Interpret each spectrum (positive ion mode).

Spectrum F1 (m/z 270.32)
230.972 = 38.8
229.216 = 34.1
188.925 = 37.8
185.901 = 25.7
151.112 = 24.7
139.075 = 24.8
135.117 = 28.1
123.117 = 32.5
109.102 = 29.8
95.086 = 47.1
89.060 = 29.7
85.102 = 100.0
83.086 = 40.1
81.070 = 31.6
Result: No formula scored well. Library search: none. Eluted at 1306 s.

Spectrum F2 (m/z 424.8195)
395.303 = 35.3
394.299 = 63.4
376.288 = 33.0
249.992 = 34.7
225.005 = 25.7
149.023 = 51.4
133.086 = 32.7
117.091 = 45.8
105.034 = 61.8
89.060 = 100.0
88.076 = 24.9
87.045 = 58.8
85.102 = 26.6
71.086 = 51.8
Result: Low-mass fragments fit 133.086 C6H13O3+, 117.091 C6H13O2+, 89.060 C4H9O2+, 88.076 C4H10NO+, 87.045 C4H7O2+, 85.102 C6H13+, 71.086 C5H11+. Often a marker: 133.086 (polyethylene glycol unit), 89.060 (polyethylene glycol unit); isomers are possible. No formula scored well. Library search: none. Eluted at 1304 s.

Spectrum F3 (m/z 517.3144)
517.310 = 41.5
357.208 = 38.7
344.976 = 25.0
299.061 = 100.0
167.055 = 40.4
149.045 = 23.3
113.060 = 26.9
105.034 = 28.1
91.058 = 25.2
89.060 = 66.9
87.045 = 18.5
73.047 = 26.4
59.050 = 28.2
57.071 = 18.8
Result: Low-mass fragments fit 113.060 C6H9O2+, 89.060 C4H9O2+, 87.045 C4H7O2+, 59.050 C3H7O+. Often a marker: 89.060 (polyethylene glycol unit); isomers are possible. No formula scored well. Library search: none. Eluted at 1299 s.

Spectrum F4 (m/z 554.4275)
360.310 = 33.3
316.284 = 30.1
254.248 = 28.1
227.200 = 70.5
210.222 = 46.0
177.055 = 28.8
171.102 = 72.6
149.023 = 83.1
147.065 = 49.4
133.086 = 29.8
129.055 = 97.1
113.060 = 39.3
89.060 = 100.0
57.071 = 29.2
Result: Low-mass fragments fit 129.055 C6H9O3+, 113.060 C6H9O2+, 89.060 C4H9O2+, 57.071 C4H9+. Often a marker: 89.060 (polyethylene glycol unit); isomers are possible. No formula scored well. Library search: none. Eluted at 1304 s.

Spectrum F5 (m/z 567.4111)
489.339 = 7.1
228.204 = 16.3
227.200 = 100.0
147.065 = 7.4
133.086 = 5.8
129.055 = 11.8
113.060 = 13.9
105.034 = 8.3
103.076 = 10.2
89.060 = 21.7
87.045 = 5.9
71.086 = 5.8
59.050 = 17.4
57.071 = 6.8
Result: Low-mass fragments fit 133.086 C6H13O3+, 129.055 C6H9O3+, 113.060 C6H9O2+, 103.076 C5H11O2+, 89.060 C4H9O2+, 87.045 C4H7O2+, 71.086 C5H11+, 59.050 C3H7O+, 57.071 C4H9+. Often a marker: 89.060 (polyethylene glycol unit); isomers are possible. No formula scored well. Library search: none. Eluted at 1302 s.

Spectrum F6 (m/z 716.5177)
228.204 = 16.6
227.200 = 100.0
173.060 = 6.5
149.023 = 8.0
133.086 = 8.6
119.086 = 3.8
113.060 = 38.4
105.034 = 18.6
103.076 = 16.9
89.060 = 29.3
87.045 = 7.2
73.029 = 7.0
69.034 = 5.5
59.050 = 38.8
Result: Low-mass fragments fit 113.060 C6H9O2+, 103.076 C5H11O2+, 89.060 C4H9O2+, 87.045 C4H7O2+, 73.029 C3H5O2+, 69.034 C4H5O+, 59.050 C3H7O+. Often a marker: 89.060 (polyethylene glycol unit); isomers are possible. No formula scored well. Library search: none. Eluted at 1304 s.

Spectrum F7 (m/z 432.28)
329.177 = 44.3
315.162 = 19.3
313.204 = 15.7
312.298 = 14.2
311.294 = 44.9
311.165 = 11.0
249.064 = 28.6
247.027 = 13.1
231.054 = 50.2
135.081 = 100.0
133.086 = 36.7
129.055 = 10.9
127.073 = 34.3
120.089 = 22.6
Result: Low-mass fragments fit 135.081 C9H11O+, 133.086 C6H13O3+, 129.055 C6H9O3+. Often a marker: 133.086 (polyethylene glycol unit); isomers are possible. No formula scored well. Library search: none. Eluted at 1305 s.

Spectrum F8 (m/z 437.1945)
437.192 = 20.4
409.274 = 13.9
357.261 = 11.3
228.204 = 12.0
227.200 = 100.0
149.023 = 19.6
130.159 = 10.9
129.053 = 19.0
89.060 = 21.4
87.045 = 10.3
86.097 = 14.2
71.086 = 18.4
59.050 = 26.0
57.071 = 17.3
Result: Low-mass fragments fit 130.159 C8H20N+, 89.060 C4H9O2+, 87.045 C4H7O2+, 86.097 C5H12N+, 71.086 C5H11+, 59.050 C3H7O+. Often a marker: 89.060 (polyethylene glycol unit); isomers are possible. No formula scored well. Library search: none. Eluted at 1304 s.

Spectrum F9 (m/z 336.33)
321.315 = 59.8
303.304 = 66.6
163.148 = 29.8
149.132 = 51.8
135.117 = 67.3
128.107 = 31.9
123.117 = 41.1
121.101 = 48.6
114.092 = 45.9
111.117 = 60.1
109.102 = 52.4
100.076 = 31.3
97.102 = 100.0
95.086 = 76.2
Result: Low-mass fragments fit 135.117 C10H15+, 128.107 C7H14NO+, 123.117 C9H15+, 121.101 C9H13+, 114.092 C6H12NO+, 111.117 C8H15+, 109.102 C8H13+, 100.076 C5H10NO+, 97.102 C7H13+, 95.086 C7H11+. No formula scored well. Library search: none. Eluted at 1300 s.

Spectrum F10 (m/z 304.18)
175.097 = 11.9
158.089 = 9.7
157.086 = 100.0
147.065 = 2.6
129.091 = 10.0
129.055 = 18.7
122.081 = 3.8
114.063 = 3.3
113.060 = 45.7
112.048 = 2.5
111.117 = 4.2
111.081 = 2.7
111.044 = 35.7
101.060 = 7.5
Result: Low-mass fragments fit 129.091 C7H13O2+, 113.060 C6H9O2+, 111.044 C6H7O2+, 101.060 C5H9O2+. No formula scored well. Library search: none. Eluted at 1303 s.

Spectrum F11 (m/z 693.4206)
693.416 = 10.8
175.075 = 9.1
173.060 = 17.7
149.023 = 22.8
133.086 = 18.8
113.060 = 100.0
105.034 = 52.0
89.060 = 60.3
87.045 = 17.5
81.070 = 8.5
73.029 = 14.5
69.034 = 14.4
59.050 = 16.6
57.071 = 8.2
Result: Low-mass fragments fit 113.060 C6H9O2+, 89.060 C4H9O2+, 87.045 C4H7O2+, 81.070 C6H9+, 73.029 C3H5O2+, 69.034 C4H5O+, 59.050 C3H7O+. Often a marker: 89.060 (polyethylene glycol unit); isomers are possible. No formula scored well. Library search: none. Eluted at 1303 s.

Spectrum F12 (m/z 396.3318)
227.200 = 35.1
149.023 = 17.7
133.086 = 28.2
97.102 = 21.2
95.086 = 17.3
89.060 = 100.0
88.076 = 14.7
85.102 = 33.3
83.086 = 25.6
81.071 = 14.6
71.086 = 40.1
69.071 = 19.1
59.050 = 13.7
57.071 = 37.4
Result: Low-mass fragments fit 97.102 C7H13+, 95.086 C7H11+, 89.060 C4H9O2+, 88.076 C4H10NO+, 85.102 C6H13+, 83.086 C6H11+, 81.071 C6H9+, 71.086 C5H11+, 69.071 C5H9+, 59.050 C3H7O+. Often a marker: 89.060 (polyethylene glycol unit); isomers are possible. No formula scored well. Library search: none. Eluted at 1300 s.

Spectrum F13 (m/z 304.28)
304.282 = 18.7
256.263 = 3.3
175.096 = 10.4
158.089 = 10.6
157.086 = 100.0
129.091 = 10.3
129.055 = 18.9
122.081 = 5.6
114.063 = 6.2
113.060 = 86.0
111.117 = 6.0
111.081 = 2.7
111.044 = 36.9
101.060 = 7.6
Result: Low-mass fragments fit 101.060 C5H9O2+. No formula scored well. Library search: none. Eluted at 1295 s.

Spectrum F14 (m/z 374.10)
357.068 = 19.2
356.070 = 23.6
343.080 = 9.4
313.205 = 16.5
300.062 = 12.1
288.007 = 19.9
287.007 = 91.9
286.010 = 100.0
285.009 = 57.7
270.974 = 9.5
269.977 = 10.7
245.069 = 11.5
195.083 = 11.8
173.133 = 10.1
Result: Low-mass fragments fit 173.133 C13H17+. No formula scored well. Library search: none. Eluted at 1299 s.

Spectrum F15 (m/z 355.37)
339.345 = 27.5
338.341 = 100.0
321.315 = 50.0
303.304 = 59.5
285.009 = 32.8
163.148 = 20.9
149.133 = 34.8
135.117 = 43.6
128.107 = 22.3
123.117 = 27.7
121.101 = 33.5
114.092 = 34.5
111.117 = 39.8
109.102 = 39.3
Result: Low-mass fragments fit 149.133 C11H17+, 135.117 C10H15+, 123.117 C9H15+, 121.101 C9H13+, 114.092 C6H12NO+, 111.117 C8H15+, 109.102 C8H13+. No formula scored well. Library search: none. Eluted at 1295 s.

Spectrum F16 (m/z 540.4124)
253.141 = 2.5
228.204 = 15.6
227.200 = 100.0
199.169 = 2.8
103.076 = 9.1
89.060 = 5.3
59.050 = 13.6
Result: Low-mass fragments fit 103.076 C5H11O2+, 89.060 C4H9O2+, 59.050 C3H7O+. No formula scored well. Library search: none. Eluted at 1304 s.

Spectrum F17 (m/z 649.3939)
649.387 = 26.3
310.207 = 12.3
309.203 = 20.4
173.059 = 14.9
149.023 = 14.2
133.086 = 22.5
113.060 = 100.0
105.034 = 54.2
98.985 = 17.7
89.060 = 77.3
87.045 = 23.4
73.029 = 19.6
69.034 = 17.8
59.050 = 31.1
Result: Low-mass fragments fit 133.086 C6H13O3+, 113.060 C6H9O2+, 89.060 C4H9O2+, 87.045 C4H7O2+, 73.029 C3H5O2+, 69.034 C4H5O+, 59.050 C3H7O+. Often a marker: 133.086 (polyethylene glycol unit), 89.060 (polyethylene glycol unit); isomers are possible. No formula scored well. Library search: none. Eluted at 1295 s.

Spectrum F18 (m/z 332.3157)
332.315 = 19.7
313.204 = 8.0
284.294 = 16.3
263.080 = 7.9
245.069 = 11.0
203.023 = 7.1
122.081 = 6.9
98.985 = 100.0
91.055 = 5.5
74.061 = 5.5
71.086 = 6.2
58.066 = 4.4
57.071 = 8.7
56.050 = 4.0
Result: Low-mass fragments fit 122.081 C4H12NO3+, 91.055 C7H7+, 74.061 C3H8NO+, 71.086 C5H11+, 57.071 C4H9+. No formula scored well. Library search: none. Eluted at 1305 s.

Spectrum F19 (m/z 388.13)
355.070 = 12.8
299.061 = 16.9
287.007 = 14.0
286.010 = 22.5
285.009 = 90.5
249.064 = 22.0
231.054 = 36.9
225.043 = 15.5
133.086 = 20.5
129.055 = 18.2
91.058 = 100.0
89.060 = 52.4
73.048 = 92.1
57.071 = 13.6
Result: Likely siloxane background ion. Estimated probability 0.95. Eluted at 1304 s.

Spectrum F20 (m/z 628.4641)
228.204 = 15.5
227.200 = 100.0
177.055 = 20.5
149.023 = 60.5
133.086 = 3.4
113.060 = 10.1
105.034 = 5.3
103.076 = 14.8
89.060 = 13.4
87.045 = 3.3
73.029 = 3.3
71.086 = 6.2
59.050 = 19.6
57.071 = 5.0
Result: Low-mass fragments fit 113.060 C6H9O2+, 103.076 C5H11O2+, 89.060 C4H9O2+, 71.086 C5H11+, 59.050 C3H7O+, 57.071 C4H9+. No formula scored well. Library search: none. Eluted at 1299 s.

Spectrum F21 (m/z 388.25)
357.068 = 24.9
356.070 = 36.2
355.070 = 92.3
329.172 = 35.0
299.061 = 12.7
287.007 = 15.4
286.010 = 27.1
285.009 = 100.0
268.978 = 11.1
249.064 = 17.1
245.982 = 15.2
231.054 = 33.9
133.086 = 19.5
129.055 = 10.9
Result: Likely siloxane background ion. This scan alone may not settle the call. Estimated probability 0.93. Eluted at 1305 s.

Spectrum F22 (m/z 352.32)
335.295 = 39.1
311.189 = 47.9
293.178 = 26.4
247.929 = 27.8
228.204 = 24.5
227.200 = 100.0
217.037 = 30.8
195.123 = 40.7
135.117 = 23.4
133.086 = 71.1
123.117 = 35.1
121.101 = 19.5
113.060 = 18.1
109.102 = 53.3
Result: Low-mass fragments fit 135.117 C10H15+, 123.117 C9H15+, 121.101 C9H13+, 113.060 C6H9O2+, 109.102 C8H13+. No formula scored well. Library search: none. Eluted at 1299 s.

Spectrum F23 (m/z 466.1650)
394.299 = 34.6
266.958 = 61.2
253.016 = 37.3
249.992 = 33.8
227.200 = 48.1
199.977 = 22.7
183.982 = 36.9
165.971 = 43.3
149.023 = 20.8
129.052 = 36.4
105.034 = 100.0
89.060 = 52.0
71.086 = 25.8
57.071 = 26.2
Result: Low-mass fragments fit 89.060 C4H9O2+, 71.086 C5H11+, 57.071 C4H9+. Often a marker: 89.060 (polyethylene glycol unit); isomers are possible. No formula scored well. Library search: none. Eluted at 1298 s.

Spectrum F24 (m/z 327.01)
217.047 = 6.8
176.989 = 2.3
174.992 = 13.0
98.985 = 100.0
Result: No formula scored well. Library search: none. Eluted at 1300 s.

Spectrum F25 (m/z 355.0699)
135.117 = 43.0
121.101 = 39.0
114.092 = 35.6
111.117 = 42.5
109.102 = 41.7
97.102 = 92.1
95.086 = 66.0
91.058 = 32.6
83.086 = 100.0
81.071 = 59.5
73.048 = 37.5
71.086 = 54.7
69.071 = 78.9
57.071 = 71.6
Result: Low-mass fragments fit 135.117 C10H15+, 121.101 C9H13+, 114.092 C6H12NO+, 111.117 C8H15+, 109.102 C8H13+, 97.102 C7H13+, 95.086 C7H11+, 83.086 C6H11+, 81.071 C6H9+, 71.086 C5H11+, 69.071 C5H9+, 57.071 C4H9+. No formula scored well. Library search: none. Eluted at 1298 s.

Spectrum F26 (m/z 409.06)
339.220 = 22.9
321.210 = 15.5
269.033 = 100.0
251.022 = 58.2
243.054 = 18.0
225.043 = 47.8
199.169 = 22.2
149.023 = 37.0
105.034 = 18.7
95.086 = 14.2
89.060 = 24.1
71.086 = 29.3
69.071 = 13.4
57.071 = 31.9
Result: Low-mass fragments fit 95.086 C7H11+, 89.060 C4H9O2+, 71.086 C5H11+, 69.071 C5H9+. Often a marker: 89.060 (polyethylene glycol unit); isomers are possible. No formula scored well. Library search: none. Eluted at 1305 s.

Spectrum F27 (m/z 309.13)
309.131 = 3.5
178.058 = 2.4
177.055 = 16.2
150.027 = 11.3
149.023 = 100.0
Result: No formula scored well. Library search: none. Eluted at 1306 s.

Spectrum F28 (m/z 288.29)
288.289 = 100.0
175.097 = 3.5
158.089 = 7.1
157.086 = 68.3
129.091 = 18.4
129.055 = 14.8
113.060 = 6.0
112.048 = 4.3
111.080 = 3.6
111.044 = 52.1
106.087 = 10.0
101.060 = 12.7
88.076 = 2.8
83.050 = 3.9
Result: Low-mass fragments fit 106.087 C4H12NO2+, 83.050 C5H7O+. No formula scored well. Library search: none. Eluted at 1307 s.

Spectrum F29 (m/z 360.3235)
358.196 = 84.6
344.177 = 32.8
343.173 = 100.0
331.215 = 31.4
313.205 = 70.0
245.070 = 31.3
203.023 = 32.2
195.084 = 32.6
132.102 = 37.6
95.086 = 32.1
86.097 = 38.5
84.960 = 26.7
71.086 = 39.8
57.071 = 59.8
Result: Low-mass fragments fit 132.102 C6H14NO2+, 95.086 C7H11+, 86.097 C5H12N+, 71.086 C5H11+, 57.071 C4H9+. Often a marker: 86.097 (leucine or isoleucine immonium); isomers are possible. No formula scored well. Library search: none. Eluted at 1307 s.

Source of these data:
Source: Theonella swinhoei
Mass spectrometer: Q Exactive
Preparation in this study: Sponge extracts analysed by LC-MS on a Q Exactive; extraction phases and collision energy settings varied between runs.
Title: Theonella swinhoei (white chemotype)
